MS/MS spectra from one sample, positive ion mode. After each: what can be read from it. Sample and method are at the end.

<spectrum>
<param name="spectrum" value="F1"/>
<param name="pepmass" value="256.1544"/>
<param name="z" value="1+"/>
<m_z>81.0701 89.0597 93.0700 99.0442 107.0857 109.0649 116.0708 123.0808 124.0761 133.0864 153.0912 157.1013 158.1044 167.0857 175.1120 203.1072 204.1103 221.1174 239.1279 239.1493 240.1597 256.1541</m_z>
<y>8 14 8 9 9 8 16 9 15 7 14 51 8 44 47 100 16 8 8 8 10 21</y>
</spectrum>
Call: Ion C13H22NO4+, likely [M+NH4]+ of C13H18O4; structure open. Eluted at 2.8 min.
Assigned peaks: 81.0701 C6H9+; 89.0597 C4H9O2+; 93.0700 C7H9+; 99.0442 C5H7O2+; 107.0857 C8H11+; 109.0649 C7H9O+; 123.0808 C8H11O+; 133.0864 C6H13O3+; 153.0912 C9H13O2+; 157.1013 C12H13+; 167.0857 C13H11+; 175.1120 C12H15O+; 203.1072 C13H15O2+; 221.1174 C13H17O3+; 239.1279 C13H19O4+; 256.1541 C13H22NO4+ (precursor)

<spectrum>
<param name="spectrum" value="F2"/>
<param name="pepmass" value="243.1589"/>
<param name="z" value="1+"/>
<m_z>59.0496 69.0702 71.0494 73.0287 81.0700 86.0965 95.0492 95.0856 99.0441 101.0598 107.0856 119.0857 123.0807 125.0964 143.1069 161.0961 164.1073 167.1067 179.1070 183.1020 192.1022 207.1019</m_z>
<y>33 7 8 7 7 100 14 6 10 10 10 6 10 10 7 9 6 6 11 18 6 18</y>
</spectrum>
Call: By mass alone: 164.1073 C10H14NO+, 143.1069 C8H15O2+, 125.0964 C8H13O+, 123.0807 C8H11O+, 107.0856 C8H11+, 101.0598 C5H9O2+, 99.0441 C5H7O2+, 95.0856 C7H11+, 95.0492 C6H7O+, 86.0965 C5H12N+, 81.0700 C6H9+, 73.0287 C3H5O2+, 71.0494 C4H7O+, 69.0702 C5H9+, 59.0496 C3H7O+. Commonly read as 86.0965 (leucine or isoleucine immonium), though other structures fit. No confident formula. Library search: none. Eluted at 2.8 min.

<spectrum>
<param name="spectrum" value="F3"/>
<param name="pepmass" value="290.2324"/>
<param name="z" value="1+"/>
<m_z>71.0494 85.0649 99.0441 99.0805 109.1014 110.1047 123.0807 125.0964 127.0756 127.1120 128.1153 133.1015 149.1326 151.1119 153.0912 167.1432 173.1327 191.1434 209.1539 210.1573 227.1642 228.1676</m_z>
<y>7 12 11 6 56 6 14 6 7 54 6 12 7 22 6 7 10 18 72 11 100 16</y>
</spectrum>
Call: Ion C15H32NO4+, likely [M+NH4]+ of C15H28O4; structure open. Eluted at 2.9 min.
Assigned peaks: 71.0494 C4H7O+; 85.0649 C5H9O+; 99.0441 C5H7O2+; 99.0805 C6H11O+; 109.1014 C8H13+; 123.0807 C8H11O+; 125.0964 C8H13O+; 127.0756 C7H11O2+; 127.1120 C8H15O+; 133.1015 C10H13+; 149.1326 C11H17+; 151.1119 C10H15O+; 153.0912 C9H13O2+; 173.1327 C13H17+; 191.1434 C13H19O+; 209.1539 C13H21O2+; 227.1642 C13H23O3+

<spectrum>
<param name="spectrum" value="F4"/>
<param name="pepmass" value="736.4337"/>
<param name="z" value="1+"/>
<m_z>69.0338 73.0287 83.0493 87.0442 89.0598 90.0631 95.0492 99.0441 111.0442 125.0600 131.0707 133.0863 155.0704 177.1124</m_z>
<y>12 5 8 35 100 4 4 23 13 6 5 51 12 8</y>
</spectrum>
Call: Ion C32H66NO17+, likely [M+NH4]+ of C32H62O17; structure open. Eluted at 2.9 min.
Chance of each structure for C32H62O17 [M+NH4]+: 0.12 OCCOCCOCCOCCOCCOCCOCCOC1COC2C(OCCOCCOCCOCCOCCOCCO)COC12 (in silico); 0.88 not listed
Assigned peaks: 69.0338 C4H5O+; 73.0287 C3H5O2+; 83.0493 C5H7O+; 87.0442 C4H7O2+; 89.0598 C4H9O2+; 95.0492 C6H7O+; 99.0441 C5H7O2+; 111.0442 C6H7O2+; 125.0600 C7H9O2+; 131.0707 C6H11O3+; 133.0863 C6H13O3+; 155.0704 C8H11O3+; 177.1124 C8H17O4+

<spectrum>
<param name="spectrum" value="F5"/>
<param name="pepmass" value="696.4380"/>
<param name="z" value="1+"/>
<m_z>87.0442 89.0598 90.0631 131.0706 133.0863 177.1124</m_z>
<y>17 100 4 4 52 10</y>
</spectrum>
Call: [M+NH4]+ of C30H62O16, probably HO-PEG15-OH, OCCOCCOCCOCCOCCOCCOCCOCCOCCOCCOCCOCCOCCOCCOCCO. Eluted at 2.9 min.
Chance of each structure for C30H62O16 [M+NH4]+: 0.89 HO-PEG15-OH, OCCOCCOCCOCCOCCOCCOCCOCCOCCOCCOCCOCCOCCOCCOCCO; 0.11 not listed
Assigned peaks: 87.0442 C4H7O2+; 89.0598 C4H9O2+ (piece *CCOCCO); 131.0706 C6H11O3+; 133.0863 C6H13O3+ (piece *CCOCCOCCO); 177.1124 C8H17O4+ (piece *CCOCCOCCOCCO)

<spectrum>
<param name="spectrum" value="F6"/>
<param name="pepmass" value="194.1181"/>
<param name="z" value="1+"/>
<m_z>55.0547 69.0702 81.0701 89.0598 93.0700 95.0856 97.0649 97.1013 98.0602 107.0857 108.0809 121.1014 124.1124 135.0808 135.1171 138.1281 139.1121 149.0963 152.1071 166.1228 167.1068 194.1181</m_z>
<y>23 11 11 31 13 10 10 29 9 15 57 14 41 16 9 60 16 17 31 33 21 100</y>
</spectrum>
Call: Best ion formula, uncertain: C11H16NO2+. This scan alone may not settle the call. Eluted at 2.9 min.
Assigned peaks: 55.0547 C4H7+; 69.0702 C5H9+; 81.0701 C6H9+; 93.0700 C7H9+; 95.0856 C7H11+; 97.0649 C6H9O+; 97.1013 C7H13+; 98.0602 C5H8NO+; 107.0857 C8H11+; 108.0809 C7H10N+; 121.1014 C9H13+; 124.1124 C8H14N+; 135.0808 C9H11O+; 135.1171 C10H15+; 138.1281 C9H16N+; 139.1121 C9H15O+; 149.0963 C10H13O+; 152.1071 C9H14NO+; 166.1228 C10H16NO+; 167.1068 C10H15O2+; 194.1181 C11H16NO2+ (precursor)

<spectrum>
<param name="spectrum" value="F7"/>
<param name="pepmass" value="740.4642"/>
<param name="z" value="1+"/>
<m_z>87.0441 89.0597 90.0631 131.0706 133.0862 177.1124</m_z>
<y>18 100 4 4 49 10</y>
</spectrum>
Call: [M+NH4]+ of C32H66O17, probably HO-PEG16-OH, OCCOCCOCCOCCOCCOCCOCCOCCOCCOCCOCCOCCOCCOCCOCCOCCO. Eluted at 2.9 min.
Chance of each structure for C32H66O17 [M+NH4]+: 0.84 HO-PEG16-OH, OCCOCCOCCOCCOCCOCCOCCOCCOCCOCCOCCOCCOCCOCCOCCOCCO; 0.16 not listed
Assigned peaks: 87.0441 C4H7O2+; 89.0597 C4H9O2+ (piece *CCOCCO); 131.0706 C6H11O3+; 133.0862 C6H13O3+ (piece *CCOCCOCCO); 177.1124 C8H17O4+ (piece *CCOCCOCCOCCO)

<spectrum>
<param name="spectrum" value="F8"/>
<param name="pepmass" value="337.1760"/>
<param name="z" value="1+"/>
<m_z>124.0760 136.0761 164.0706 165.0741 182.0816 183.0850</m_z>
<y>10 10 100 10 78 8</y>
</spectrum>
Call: Ion C17H25N2O5+, likely [M+H]+ of C17H24N2O5; structure open. This scan alone may not settle the call. Eluted at 2.9 min.
Assigned peaks: 124.0760 C7H10NO+; 136.0761 C8H10NO+; 164.0706 C9H10NO2+; 182.0816 C9H12NO3+

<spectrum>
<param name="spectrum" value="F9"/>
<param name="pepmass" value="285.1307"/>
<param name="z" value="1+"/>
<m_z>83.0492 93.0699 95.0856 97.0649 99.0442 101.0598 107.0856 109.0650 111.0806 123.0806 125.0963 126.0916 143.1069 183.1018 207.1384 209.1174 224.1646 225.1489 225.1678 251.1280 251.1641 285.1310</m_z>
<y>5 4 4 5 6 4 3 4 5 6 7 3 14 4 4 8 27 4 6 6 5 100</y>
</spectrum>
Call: Composition C12H22NaO6+; not identified further. This ion alone may not settle the call. Eluted at 2.9 min.
Assigned peaks: 83.0492 C5H7O+; 93.0699 C7H9+; 95.0856 C7H11+; 97.0649 C6H9O+; 99.0442 C5H7O2+; 101.0598 C5H9O2+; 107.0856 C8H11+; 109.0650 C7H9O+; 111.0806 C7H11O+; 123.0806 C8H11O+; 125.0963 C8H13O+; 143.1069 C8H15O2+; 183.1018 C10H15O3+; 209.1174 C12H17O3+; 285.1310 C12H22NaO6+ (precursor)

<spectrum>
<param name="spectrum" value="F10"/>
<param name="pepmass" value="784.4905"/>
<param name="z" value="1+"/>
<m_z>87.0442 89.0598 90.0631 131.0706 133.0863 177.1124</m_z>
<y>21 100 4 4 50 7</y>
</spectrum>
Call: [M+NH4]+ of C34H70O18, probably HO-PEG17-OH, OCCOCCOCCOCCOCCOCCOCCOCCOCCOCCOCCOCCOCCOCCOCCOCCOCCO. Likely class: Organooxygen compounds. Eluted at 3.0 min.
Chance of each structure for C34H70O18 [M+NH4]+: 0.87 HO-PEG17-OH, OCCOCCOCCOCCOCCOCCOCCOCCOCCOCCOCCOCCOCCOCCOCCOCCOCCO; 0.13 not listed
Assigned peaks: 87.0442 C4H7O2+; 89.0598 C4H9O2+ (piece *CCOCCO); 131.0706 C6H11O3+; 133.0863 C6H13O3+ (piece *CCOCCOCCO); 177.1124 C8H17O4+ (piece *CCOCCOCCOCCO)

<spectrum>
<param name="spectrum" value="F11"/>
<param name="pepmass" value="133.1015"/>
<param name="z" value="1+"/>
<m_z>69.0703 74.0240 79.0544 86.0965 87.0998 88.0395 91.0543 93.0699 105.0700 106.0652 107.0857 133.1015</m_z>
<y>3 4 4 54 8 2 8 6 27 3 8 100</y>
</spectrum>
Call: Mass differences fit C2H4 to 105.0700, C3H6 to 91.0543. By mass alone: 107.0857 C8H11+, 105.0700 C8H9+, 93.0699 C7H9+, 91.0543 C7H7+, 79.0544 C6H7+. Commonly read as 91.0543 (benzyl or tropylium), though other structures fit. No confident formula. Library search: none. Eluted at 3.0 min.

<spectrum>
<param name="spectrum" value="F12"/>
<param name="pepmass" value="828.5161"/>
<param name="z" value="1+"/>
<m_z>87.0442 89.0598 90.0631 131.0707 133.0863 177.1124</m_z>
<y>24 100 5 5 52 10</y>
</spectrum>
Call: [M+NH4]+ of C36H74O19, probably OCCOCCOCCOCCOCCOCCOCCOCCOCCOCCOCCOCCOCCOCCOCCOCCOCCOCCO. Likely class: Organooxygen compounds. Eluted at 3.0 min.
Chance of each structure for C36H74O19 [M+NH4]+: 0.70 OCCOCCOCCOCCOCCOCCOCCOCCOCCOCCOCCOCCOCCOCCOCCOCCOCCOCCO; 0.30 not listed
Assigned peaks: 87.0442 C4H7O2+; 89.0598 C4H9O2+ (piece *CCOCCO); 131.0707 C6H11O3+; 133.0863 C6H13O3+ (piece *CCOCCOCCO); 177.1124 C8H17O4+ (piece *CCOCCOCCOCCO)

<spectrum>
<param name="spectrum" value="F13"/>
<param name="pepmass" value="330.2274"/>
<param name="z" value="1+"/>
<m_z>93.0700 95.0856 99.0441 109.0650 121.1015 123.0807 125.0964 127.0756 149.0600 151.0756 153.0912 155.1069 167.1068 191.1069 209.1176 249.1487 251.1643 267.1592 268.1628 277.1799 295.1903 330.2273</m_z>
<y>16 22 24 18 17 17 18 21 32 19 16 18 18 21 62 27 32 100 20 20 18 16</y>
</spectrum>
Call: Ion C17H32NO5+, likely [M+NH4]+ of C17H28O5; structure open. Eluted at 3.0 min.
Chance of each structure for C17H28O5 [M+NH4]+: 0.22 Arteether, CCOC1OC2OC3(C)CCC4C(C)CCC(C1C)C24OO3; 0.78 not listed
Assigned peaks: 93.0700 C7H9+; 95.0856 C7H11+; 99.0441 C5H7O2+; 109.0650 C7H9O+; 121.1015 C9H13+; 123.0807 C8H11O+; 125.0964 C8H13O+; 127.0756 C7H11O2+; 149.0600 C9H9O2+; 151.0756 C9H11O2+; 153.0912 C9H13O2+; 155.1069 C9H15O2+; 167.1068 C10H15O2+; 249.1487 C15H21O3+; 251.1643 C15H23O3+; 267.1592 C15H23O4+; 277.1799 C17H25O3+; 295.1903 C17H27O4+; 330.2273 C17H32NO5+ (precursor)

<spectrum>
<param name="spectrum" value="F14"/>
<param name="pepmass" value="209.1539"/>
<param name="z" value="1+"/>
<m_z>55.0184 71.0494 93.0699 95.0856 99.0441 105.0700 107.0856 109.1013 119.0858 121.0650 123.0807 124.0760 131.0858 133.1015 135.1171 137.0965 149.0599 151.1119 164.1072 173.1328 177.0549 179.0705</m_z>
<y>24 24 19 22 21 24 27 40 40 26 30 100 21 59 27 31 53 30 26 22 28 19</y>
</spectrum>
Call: Ion C13H21O2+, likely [M+H]+ of C13H20O2; structure open. Eluted at 3.0 min.
Assigned peaks: 55.0184 C3H3O+; 71.0494 C4H7O+; 93.0699 C7H9+; 95.0856 C7H11+; 99.0441 C5H7O2+; 105.0700 C8H9+; 107.0856 C8H11+; 109.1013 C8H13+; 119.0858 C9H11+; 121.0650 C8H9O+; 123.0807 C8H11O+; 131.0858 C10H11+; 133.1015 C10H13+; 135.1171 C10H15+; 137.0965 C9H13O+; 151.1119 C10H15O+; 173.1328 C13H17+

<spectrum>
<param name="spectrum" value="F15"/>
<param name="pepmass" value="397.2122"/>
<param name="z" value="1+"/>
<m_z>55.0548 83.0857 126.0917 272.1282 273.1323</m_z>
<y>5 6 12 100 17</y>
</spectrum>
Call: Best ion formula, uncertain: C23H29N2O4+. Eluted at 3.0 min.
Assigned peaks: 55.0548 C4H7+; 83.0857 C6H11+; 126.0917 C7H12NO+; 272.1282 C16H18NO3+

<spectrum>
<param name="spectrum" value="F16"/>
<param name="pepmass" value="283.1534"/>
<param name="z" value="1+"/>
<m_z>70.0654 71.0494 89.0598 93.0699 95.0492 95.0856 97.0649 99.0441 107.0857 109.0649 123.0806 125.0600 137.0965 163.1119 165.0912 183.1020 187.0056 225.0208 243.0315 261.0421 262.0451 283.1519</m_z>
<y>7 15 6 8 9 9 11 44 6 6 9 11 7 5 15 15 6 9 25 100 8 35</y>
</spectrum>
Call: Best ion formula, uncertain: C15H23O5+. This scan alone may not settle the call. Eluted at 3.0 min.

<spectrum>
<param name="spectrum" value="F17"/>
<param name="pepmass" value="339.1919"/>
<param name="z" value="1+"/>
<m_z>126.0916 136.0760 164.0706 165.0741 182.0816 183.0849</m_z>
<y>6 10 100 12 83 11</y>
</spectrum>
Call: Formula candidates: C17H27N2O5+ (score 0.71, explains 84%). Top candidate: [M+H]+ of C17H26N2O5. Under C17H27N2O5+: peaks explained: 182.0816 C9H12NO3+, 164.0706 C9H10NO2+, 136.0760 C8H10NO+, 126.0916 C7H12NO+. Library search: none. Eluted at 3.1 min.

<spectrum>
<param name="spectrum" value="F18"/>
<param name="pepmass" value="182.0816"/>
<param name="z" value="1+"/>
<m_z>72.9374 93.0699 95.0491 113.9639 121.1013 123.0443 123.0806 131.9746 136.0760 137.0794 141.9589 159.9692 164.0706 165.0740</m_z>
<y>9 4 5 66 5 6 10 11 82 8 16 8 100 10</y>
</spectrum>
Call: Ion C9H12NO3+, likely [M+H]+ of C9H11NO3; structure open. Eluted at 3.1 min.
Assigned peaks: 93.0699 C7H9+; 95.0491 C6H7O+; 123.0443 C7H7O2+; 123.0806 C8H11O+; 136.0760 C8H10NO+; 164.0706 C9H10NO2+

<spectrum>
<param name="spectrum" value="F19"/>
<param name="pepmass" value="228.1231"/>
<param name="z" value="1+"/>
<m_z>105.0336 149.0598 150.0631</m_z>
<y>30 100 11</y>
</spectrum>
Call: [M+NH4]+ of C11H14O4, probably 2-(2-Hydroxyethoxy)ethyl benzoate, O=C(OCCOCCO)c1ccccc1. Eluted at 3.2 min.
Chance of each structure for C11H14O4 [M+NH4]+: 0.82 2-(2-Hydroxyethoxy)ethyl benzoate, O=C(OCCOCCO)c1ccccc1; 0.18 not listed
Assigned peaks: 105.0336 C7H5O+ benzoyl; 149.0598 C9H9O2+ (piece *CCOC(=O)c1ccccc1)

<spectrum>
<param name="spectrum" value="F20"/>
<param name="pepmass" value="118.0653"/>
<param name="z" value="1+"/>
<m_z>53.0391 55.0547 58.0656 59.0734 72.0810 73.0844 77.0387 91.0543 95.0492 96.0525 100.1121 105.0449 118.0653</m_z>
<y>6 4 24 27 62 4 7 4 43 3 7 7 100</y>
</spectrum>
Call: Composition C8H8N+; not identified further. Eluted at 3.2 min.

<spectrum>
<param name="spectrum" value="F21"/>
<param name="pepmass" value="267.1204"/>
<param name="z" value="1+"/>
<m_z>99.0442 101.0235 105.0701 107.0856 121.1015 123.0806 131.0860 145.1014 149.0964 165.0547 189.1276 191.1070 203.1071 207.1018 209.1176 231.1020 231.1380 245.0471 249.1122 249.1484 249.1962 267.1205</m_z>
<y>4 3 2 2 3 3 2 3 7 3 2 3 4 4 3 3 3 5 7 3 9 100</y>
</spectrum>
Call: Ion C12H20NaO5+, likely [M+Na]+ of C12H20O5; structure open. This scan alone may not settle the call. Eluted at 3.2 min.
Assigned peaks: 99.0442 C5H7O2+; 101.0235 C4H5O3+; 105.0701 C8H9+; 107.0856 C8H11+; 121.1015 C9H13+; 123.0806 C8H11O+; 131.0860 C10H11+; 145.1014 C11H13+; 149.0964 C10H13O+; 165.0547 C9H9O3+; 191.1070 C12H15O2+; 207.1018 C12H15O3+; 209.1176 C12H17O3+; 267.1205 C12H20NaO5+ (precursor)

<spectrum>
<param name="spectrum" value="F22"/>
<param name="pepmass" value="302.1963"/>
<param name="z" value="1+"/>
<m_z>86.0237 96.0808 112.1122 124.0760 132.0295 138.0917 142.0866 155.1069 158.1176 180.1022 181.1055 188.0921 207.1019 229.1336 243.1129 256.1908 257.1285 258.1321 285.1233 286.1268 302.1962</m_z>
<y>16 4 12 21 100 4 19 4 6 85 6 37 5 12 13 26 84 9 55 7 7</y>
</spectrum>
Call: Ion C15H28NO5+, likely [M+H]+ of C15H27NO5; structure open. Much of the strong signal is not assigned to this ion. Eluted at 3.2 min.

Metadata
Species: Homo sapiens
MS platform: Q Exactive
Study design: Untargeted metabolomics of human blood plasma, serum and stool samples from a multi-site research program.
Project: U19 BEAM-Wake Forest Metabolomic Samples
